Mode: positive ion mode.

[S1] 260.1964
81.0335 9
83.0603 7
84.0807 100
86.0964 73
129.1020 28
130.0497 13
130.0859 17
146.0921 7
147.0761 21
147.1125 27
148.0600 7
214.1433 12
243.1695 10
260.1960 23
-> Likely formula C12H25N3O3 ([M+H]+, ion C12H26N3O3+). Likely class: Carboxylic acids and derivatives. Confidence 0.94. Retention time: 0.4 min.
Fragment ions: 260.1960 precursor; 243.1695 C12H23N2O3+ (loss of NH3); 214.1433 C11H20NO3+ (loss of CH6N2); 147.1125 C6H15N2O2+; 147.0761 C5H11N2O3+; 146.0921 C5H12N3O2+; 130.0859 C6H12NO2+; 130.0497 C5H8NO3+; 129.1020 C6H13N2O+; 86.0964 C5H12N+; 84.0807 C5H10N+; 83.0603 C4H7N2+; 81.0335 C5H5O+
Structure candidates for C12H25N3O3 [M+H]+, most likely first: isoleucyl-lysine, CCC(C)C(N)C(=O)NC(CCCCN)C(=O)O, p=0.20; leucyllysine, CC(C)CC(N)C(=O)NC(CCCCN)C(=O)O, p=0.12; none of these, p=0.68

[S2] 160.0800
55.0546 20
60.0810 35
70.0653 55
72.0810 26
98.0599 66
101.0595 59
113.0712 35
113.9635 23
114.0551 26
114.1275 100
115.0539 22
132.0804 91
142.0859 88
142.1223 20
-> Fragments with one fitting formula: 98.0599 C5H8NO+, 72.0810 C4H10N+, 70.0653 C4H8N+, 60.0810 C3H10N+, 55.0546 C4H7+. Formula: undetermined. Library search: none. Retention time: 0.4 min.

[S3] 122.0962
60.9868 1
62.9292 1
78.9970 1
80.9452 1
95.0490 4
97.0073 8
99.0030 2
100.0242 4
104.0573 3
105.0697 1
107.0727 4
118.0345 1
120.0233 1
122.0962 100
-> Ion formula probably C8H12N+. May be an in-source fragment. Retention time: 0.6 min.

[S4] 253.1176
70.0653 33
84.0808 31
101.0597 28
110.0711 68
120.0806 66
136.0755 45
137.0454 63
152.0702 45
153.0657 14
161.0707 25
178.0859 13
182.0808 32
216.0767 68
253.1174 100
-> Ion formula probably C12H17N2O4+. Confidence 0.55. Retention time: 0.5 min.
Fragment ions: 253.1174 precursor; 182.0808 C9H12NO3+ (loss of C3H5NO); 178.0859 C10H12NO2+ (loss of C2H5NO2); 161.0707 C9H9N2O+ (loss of C3H8O3); 153.0657 C7H9N2O2+; 152.0702 C8H10NO2+; 136.0755 C8H10NO+; 120.0806 C8H10N+; 101.0597 C5H9O2+; 84.0808 C5H10N+; 70.0653 C4H8N+
Structure candidates for C12H16N2O4 [M+H]+, most likely first: CC(N)C(=O)NC(Cc1ccc(O)cc1)C(=O)O, p=0.20; H-Beta-Ala-Tyr-OH, NCCC(=O)NC(Cc1ccc(O)cc1)C(=O)O, p=0.04; none of these, p=0.76

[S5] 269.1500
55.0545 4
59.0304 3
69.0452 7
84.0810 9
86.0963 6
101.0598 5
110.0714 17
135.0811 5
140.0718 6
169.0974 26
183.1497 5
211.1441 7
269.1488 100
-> Ion formula probably C13H21N2O4+. A better scan would help confirm this. Confidence 0.73. Retention time: 0.6 min.
Fragment ions: 269.1488 precursor; 211.1441 C11H19N2O2+ (loss of C2H2O2); 183.1497 C10H19N2O+ (loss of C3H2O3); 169.0974 C8H13N2O2+; 135.0811 C9H11O+; 101.0598 C5H9O2+; 86.0963 C5H12N+; 84.0810 C5H10N+; 69.0452 C3H5N2+; 55.0545 C4H7+

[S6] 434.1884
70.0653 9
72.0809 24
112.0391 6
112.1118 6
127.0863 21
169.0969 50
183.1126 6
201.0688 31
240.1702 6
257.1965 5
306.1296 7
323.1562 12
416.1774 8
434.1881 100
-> Likely formula C17H31N5O4S2 ([M+H]+, ion C17H32N5O4S2+). Likely class: Carboxylic acids and derivatives. Confidence 0.87. Retention time: 0.4 min.
Fragment ions: 434.1881 precursor; 416.1774 C17H30N5O3S2+ (loss of H2O); 323.1562 C12H27N4O2S2+; 306.1296 C12H24N3O2S2+; 257.1965 C12H25N4O2+; 240.1702 C12H22N3O2+; 183.1126 C9H15N2O2+; 169.0969 C8H13N2O2+; 127.0863 C6H11N2O+; 112.1118 C7H14N+; 112.0391 C5H6NO2+; 72.0809 C4H10N+; 70.0653 C4H8N+

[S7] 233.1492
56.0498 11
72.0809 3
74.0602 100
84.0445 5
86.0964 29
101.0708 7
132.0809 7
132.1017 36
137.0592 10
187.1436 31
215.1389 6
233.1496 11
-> Likely formula C10H20N2O4 ([M+H]+, ion C10H21N2O4+). Likely class: Carboxylic acids and derivatives. Confidence 0.98. Retention time: 0.5 min.
Fragment ions: 233.1496 precursor; 215.1389 C10H19N2O3+ (loss of H2O); 187.1436 C9H19N2O2+ (loss of CH2O2); 137.0592 C8H9O2+ (loss of C2H12N2O2); 132.1017 C6H14NO2+; 132.0809 C9H10N+; 101.0708 C4H9N2O+; 86.0964 C5H12N+; 84.0445 C4H6NO+; 74.0602 C3H8NO+; 56.0498 C3H6N+
Structure candidates for C10H20N2O4 [M+H]+, most likely first: Threonylleucine, CC(C)CC(NC(=O)C(N)C(C)O)C(=O)O, p=0.30; Thr-Ile, CCC(C)C(NC(=O)C(N)C(C)O)C(=O)O, p=0.10; none of these, p=0.60

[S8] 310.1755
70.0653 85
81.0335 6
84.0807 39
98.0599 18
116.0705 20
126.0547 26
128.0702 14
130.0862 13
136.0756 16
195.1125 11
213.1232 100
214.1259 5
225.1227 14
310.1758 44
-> Likely Pro-Pro-Pro, O=C(O)C1CCCN1C(=O)C1CCCN1C(=O)C1CCCN1 or a close isomer (C15H23N3O4, [M+H]+). Likely class: Polypeptides. Confidence 0.75. Retention time: 0.4 min.
Fragment ions: 310.1758 precursor; 225.1227 C11H17N2O3+ (loss of C4H7NO); 213.1232 C10H17N2O3+ (loss of C5H7NO); 195.1125 C10H15N2O2+; 136.0756 C8H10NO+; 130.0862 C6H12NO2+; 128.0702 C6H10NO2+; 126.0547 C6H8NO2+; 116.0705 C5H10NO2+; 98.0599 C5H8NO+; 84.0807 C5H10N+; 81.0335 C5H5O+; 70.0653 C4H8N+
Structure candidates for C15H23N3O4 [M+H]+, most likely first: Pro-Pro-Pro, O=C(O)C1CCCN1C(=O)C1CCCN1C(=O)C1CCCN1, p=0.75; none of these, p=0.25

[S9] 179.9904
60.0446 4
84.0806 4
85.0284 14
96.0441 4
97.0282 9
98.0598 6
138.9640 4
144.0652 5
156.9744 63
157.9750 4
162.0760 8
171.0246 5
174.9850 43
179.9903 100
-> Likely inorganic or metal-containing ion. A better scan would help confirm this. Confidence 0.78. Retention time: 0.3 min.

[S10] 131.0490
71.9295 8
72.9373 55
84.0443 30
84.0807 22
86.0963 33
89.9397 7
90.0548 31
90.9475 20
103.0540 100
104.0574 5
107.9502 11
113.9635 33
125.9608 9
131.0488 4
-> Precursor loses CO to 103.0540. Fragments with one fitting formula: 103.0540 C8H7+, 84.0807 C5H10N+. Formula: undetermined. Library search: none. Retention time: 0.5 min.

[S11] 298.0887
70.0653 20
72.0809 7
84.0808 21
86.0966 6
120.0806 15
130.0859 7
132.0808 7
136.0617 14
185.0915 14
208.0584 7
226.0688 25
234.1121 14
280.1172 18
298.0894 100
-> Likely formula C11H17NO7 ([M+Na]+, ion C11H17NNaO7+). A better scan would help confirm this. Confidence 0.92. Retention time: 0.5 min.
Fragment ions: 298.0894 precursor; 226.0688 C8H13NNaO5+ (loss of C3H4O2); 208.0584 C8H11NNaO4+ (loss of C3H6O3); 132.0808 C9H10N+; 130.0859 C6H12NO2+; 120.0806 C8H10N+; 86.0966 C5H12N+; 84.0808 C5H10N+; 72.0809 C4H10N+; 70.0653 C4H8N+
Structure candidates for C11H17NO7 [M+Na]+, most likely first: CC(O)=NC1C2OCC(O2)C(O)C1OC(C)C(=O)O, p=0.43; CC(=O)NC1C2COC(O2)C(O)C1OC(C)C(=O)O, p=0.04; none of these, p=0.53

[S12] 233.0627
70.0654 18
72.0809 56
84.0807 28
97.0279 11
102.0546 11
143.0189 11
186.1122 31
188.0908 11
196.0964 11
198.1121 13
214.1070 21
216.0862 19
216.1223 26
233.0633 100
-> Fragments with one fitting formula: 102.0546 C4H8NO2+. Formula: undetermined. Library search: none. Retention time: 0.3 min.

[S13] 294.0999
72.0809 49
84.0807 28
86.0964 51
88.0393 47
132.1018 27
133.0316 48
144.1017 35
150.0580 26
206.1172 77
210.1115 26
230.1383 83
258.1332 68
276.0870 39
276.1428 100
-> Fragments with one fitting formula: 144.1017 C7H14NO2+, 132.1018 C6H14NO2+, 88.0393 C3H6NO2+, 86.0964 C5H12N+, 84.0807 C5H10N+, 72.0809 C4H10N+. Formula: undetermined. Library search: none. Retention time: 0.4 min.

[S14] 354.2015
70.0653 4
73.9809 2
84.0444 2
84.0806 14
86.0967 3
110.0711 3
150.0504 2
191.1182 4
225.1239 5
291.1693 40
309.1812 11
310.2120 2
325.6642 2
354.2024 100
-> Ion formula probably C17H28N3O5+. Confidence 0.64. Retention time: 0.5 min.
Fragment ions: 354.2024 precursor; 310.2120 C16H28N3O3+ (loss of CO2); 309.1812 C16H25N2O4+ (loss of CH3NO); 291.1693 C16H23N2O3+ (loss of CH5NO2); 225.1239 C11H17N2O3+; 191.1182 C11H15N2O+; 150.0504 C3H8N3O4+; 110.0711 C5H8N3+; 86.0967 C5H12N+; 84.0806 C5H10N+; 84.0444 C4H6NO+; 70.0653 C4H8N+

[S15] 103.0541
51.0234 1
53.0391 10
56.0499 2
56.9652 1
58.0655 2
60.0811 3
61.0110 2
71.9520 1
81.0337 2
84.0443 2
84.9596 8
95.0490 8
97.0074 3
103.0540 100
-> The ion is C8H7+. A better scan would help confirm this. Retention time: 0.5 min.

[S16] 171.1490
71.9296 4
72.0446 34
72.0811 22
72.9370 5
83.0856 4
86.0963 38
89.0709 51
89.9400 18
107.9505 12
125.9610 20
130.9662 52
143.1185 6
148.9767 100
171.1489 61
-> Ion formula probably C9H19N2O+. Retention time: 0.6 min.

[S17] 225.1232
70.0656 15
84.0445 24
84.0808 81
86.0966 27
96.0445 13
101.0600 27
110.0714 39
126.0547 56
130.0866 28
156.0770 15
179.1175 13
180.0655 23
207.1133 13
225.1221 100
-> Likely formula C11H16N2O3 ([M+H]+, ion C11H17N2O3+). Likely class: Carboxylic acids and derivatives. Confidence 0.77. Retention time: 0.5 min.
Fragment ions: 225.1221 precursor; 207.1133 C11H15N2O2+ (loss of H2O); 180.0655 C9H10NO3+ (loss of C2H7N); 179.1175 C10H15N2O+ (loss of CH2O2); 130.0866 C6H12NO2+ (loss of C5H5NO); 126.0547 C6H8NO2+ (loss of C5H9NO); 101.0600 C5H9O2+; 96.0445 C5H6NO+; 86.0966 C5H12N+; 84.0808 C5H10N+; 84.0445 C4H6NO+; 70.0656 C4H8N+
Structure candidates for C11H16N2O3 [M+H]+, most likely first: NC(CCCCN=Cc1ccco1)C(=O)O (in silico), p=0.17; 6-amino-2-(2-methylidene-5-oxopyrrol-1-yl)hexanoic acid, C=C1C=CC(=O)N1C(CCCCN)C(=O)O, p=0.04; none of these, p=0.79

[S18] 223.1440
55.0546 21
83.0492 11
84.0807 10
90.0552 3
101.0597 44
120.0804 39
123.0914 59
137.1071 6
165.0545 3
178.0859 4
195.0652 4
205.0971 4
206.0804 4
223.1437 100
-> Ion formula probably C12H19N2O2+. Confidence 0.70. Retention time: 0.6 min.
Fragment ions: 223.1437 precursor; 178.0859 C10H12NO2+ (loss of C2H7N); 137.1071 C8H13N2+ (loss of C4H6O2); 123.0914 C7H11N2+; 120.0804 C8H10N+; 101.0597 C5H9O2+; 90.0552 C3H8NO2+; 84.0807 C5H10N+; 83.0492 C5H7O+; 55.0546 C4H7+

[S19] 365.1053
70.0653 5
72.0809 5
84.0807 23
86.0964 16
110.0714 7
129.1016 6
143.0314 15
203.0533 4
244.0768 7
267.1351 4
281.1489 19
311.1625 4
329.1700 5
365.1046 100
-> Precursor loses C6H10O5 to 203.0533. Fragments with one fitting formula: 86.0964 C5H12N+, 84.0807 C5H10N+, 72.0809 C4H10N+, 70.0653 C4H8N+. Formula: undetermined. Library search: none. Retention time: 0.5 min.

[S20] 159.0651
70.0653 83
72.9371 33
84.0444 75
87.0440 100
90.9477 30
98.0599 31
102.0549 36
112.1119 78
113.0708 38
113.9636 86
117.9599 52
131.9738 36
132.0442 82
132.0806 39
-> Fragments with one fitting formula: 113.0708 C5H9N2O+, 102.0549 C4H8NO2+, 98.0599 C5H8NO+, 87.0440 C4H7O2+, 84.0444 C4H6NO+. Formula: undetermined. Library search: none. Retention time: 0.6 min.

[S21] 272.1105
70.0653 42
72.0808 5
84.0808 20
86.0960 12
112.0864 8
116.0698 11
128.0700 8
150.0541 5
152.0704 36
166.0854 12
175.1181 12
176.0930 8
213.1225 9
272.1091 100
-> Ion formula probably C10H19NNaO6+. This ion alone may not settle the call. Confidence 0.77. Retention time: 0.4 min.
Fragment ions: 272.1091 precursor; 166.0854 C9H12NO2+; 152.0704 C8H10NO2+; 150.0541 C8H8NO2+; 128.0700 C6H10NO2+; 116.0698 C5H10NO2+; 86.0960 C5H12N+; 84.0808 C5H10N+; 72.0808 C4H10N+; 70.0653 C4H8N+

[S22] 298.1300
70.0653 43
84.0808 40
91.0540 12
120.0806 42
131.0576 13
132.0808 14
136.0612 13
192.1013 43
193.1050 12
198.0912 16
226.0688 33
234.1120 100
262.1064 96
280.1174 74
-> Fragments with one fitting formula: 132.0808 C9H10N+, 120.0806 C8H10N+, 91.0540 C7H7+, 84.0808 C5H10N+, 70.0653 C4H8N+. Formula: undetermined. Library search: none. Retention time: 0.5 min.

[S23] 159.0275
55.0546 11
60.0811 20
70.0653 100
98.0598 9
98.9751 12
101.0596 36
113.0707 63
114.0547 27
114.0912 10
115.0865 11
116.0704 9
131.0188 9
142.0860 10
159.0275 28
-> Ion formula probably C5H4N4NaO+. May be an in-source fragment. Some main peaks are unassigned, so the spectrum may be mixed. Retention time: 0.3 min.

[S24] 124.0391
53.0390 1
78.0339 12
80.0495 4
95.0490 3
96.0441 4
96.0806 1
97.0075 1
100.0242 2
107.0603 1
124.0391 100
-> [M+H]+ of C6H5NO2, probably nicotinic acid, O=C(O)c1cccnc1. Confidence 0.84. Retention time: 0.6 min.
Fragment ions: 124.0391 precursor; 96.0441 C5H6NO+ (loss of CO); 80.0495 C5H6N+ (loss of CO2); 78.0339 C5H4N+ (loss of CH2O2); 53.0390 C4H5+ (loss of C2HNO2)
Structure candidates for C6H5NO2 [M+H]+, most likely first: nicotinic acid, O=C(O)c1cccnc1, p=0.84; none of these, p=0.16

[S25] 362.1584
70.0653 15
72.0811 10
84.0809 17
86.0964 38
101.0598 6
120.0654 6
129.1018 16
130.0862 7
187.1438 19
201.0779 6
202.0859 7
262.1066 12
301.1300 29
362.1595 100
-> Fragments with one fitting formula: 130.0862 C6H12NO2+, 129.1018 C6H13N2O+, 120.0654 C4H10NO3+, 101.0598 C5H9O2+, 86.0964 C5H12N+, 84.0809 C5H10N+, 72.0811 C4H10N+, 70.0653 C4H8N+. Formula: undetermined. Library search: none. Retention time: 0.5 min.

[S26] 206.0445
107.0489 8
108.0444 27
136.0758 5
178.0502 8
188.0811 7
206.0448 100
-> Ion formula probably C10H8NO4+. Confidence 0.88. Retention time: 0.6 min.
Fragment ions: 206.0448 precursor; 178.0502 C9H8NO3+ (loss of CO); 108.0444 C6H6NO+ (loss of C4H2O3); 107.0489 C7H7O+ (loss of C3HNO3)
Structure candidates for C10H7NO4 [M+H]+, most likely first: 3,6-dihydro-2H-[1,4]dioxino[2,3-f]indole-7,8-dione, O=C1Nc2cc3c(cc2C1=O)OCCO3, p=0.09; 8-ethenyl-5-methyl-[1,4]dioxino[2,3-c]pyridine-2,3-dione, C=Cc1cnc(C)c2oc(=O)c(=O)oc12, p=0.04; 8-hydroxy-4-methyl-1H-quinoline-2,5,6-trione, Cc1cc(=O)[nH]c2c1C(=O)C(=O)C=C2O, p=0.04; (8-hydroxy-4-oxo-1H-quinolin-2-yl) formate, O=COc1cc(=O)c2cccc(O)c2[nH]1, p=0.04; none of these, p=0.79

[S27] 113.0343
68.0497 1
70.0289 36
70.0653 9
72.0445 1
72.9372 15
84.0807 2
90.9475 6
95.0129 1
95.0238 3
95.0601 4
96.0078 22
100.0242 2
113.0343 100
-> [M+H]+ of C4H4N2O2, probably Uracil, O=c1cc[nH]c(=O)[nH]1. Likely class: Diazines. Confidence 0.79. Retention time: 0.3 min.
Fragment ions: 113.0343 precursor; 96.0078 C4H2NO2+ (loss of NH3); 95.0238 C4H3N2O+ (loss of H2O); 70.0289 C3H4NO+ (loss of HNCO)
Structure candidates for C4H4N2O2 [M+H]+, most likely first: Uracil, O=c1cc[nH]c(=O)[nH]1, p=0.79; none of these, p=0.21

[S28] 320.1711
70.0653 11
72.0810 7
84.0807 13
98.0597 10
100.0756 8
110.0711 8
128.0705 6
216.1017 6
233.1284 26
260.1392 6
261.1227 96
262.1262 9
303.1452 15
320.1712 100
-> [M+H]+ of C15H21N5O3; a weak lead is N=C(N)NCCCC1NC(=O)C(Cc2ccc(O)cc2)NC1=O or something close to it. Confidence 0.62. Retention time: 0.4 min.
Fragment ions: 320.1712 precursor; 303.1452 C15H19N4O3+ (loss of NH3); 261.1227 C14H17N2O3+ (loss of CH5N3); 260.1392 C14H18N3O2+ (loss of CH4N2O); 233.1284 C13H17N2O2+ (loss of C2H5N3O); 216.1017 C13H14NO2+; 128.0705 C6H10NO2+; 110.0711 C5H8N3+; 100.0756 C5H10NO+; 98.0597 C5H8NO+; 84.0807 C5H10N+; 72.0810 C4H10N+; 70.0653 C4H8N+
Structure candidates for C15H21N5O3 [M+H]+, most likely first: N=C(N)NCCCC1NC(=O)C(Cc2ccc(O)cc2)NC1=O, p=0.62; none of these, p=0.38

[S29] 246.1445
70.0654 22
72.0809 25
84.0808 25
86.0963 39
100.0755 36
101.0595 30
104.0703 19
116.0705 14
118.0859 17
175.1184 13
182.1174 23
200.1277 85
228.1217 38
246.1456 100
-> The ion is C10H20N3O4+. Confidence 0.97. Retention time: 0.5 min.
Fragment ions: 246.1456 precursor; 118.0859 C5H12NO2+; 116.0705 C5H10NO2+; 104.0703 C4H10NO2+; 101.0595 C5H9O2+; 100.0755 C5H10NO+; 86.0963 C5H12N+; 84.0808 C5H10N+; 72.0809 C4H10N+; 70.0654 C4H8N+

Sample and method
Sample origin: Rattus
Instrument: Q Exactive
Preparation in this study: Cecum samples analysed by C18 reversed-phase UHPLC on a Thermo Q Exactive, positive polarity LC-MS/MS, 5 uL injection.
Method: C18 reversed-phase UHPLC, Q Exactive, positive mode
Material: cecum
Project: SEED - Rat Cecum
MassIVE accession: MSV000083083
